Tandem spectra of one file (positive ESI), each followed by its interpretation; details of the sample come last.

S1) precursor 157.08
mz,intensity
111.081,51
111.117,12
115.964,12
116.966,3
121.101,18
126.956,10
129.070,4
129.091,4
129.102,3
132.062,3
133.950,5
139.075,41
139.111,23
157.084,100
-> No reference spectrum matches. Formula: undetermined. Observed at 105 s.

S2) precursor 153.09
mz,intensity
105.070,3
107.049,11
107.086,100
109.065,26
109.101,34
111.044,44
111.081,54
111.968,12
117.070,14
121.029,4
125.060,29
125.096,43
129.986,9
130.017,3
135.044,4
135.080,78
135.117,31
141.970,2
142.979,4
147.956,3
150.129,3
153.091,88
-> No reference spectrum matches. Formula: undetermined. Fragments with one fitting formula: 135.080 C9H11O+, 125.096 C8H13O+, 125.060 C7H9O2+, 111.081 C7H11O+, 111.044 C6H7O2+, 109.101 C8H13+, 109.065 C7H9O+, 107.086 C8H11+. Observed at 105 s.

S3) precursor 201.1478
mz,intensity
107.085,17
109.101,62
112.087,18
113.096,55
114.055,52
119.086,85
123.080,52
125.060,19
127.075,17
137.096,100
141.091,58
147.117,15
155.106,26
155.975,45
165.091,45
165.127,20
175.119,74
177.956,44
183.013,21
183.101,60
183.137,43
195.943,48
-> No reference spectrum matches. Formula: undetermined. Fragments with one fitting formula: 141.091 C8H13O2+, 127.075 C7H11O2+, 113.096 C7H13O+, 109.101 C8H13+. Observed at 106 s.

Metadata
The study covers: Homo sapiens, Felis catus
MS platform: qExactive
Extract: 70% methanol swab extract
Method: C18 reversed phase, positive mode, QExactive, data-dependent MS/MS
Title: Fermentation Festival Samples GNPS
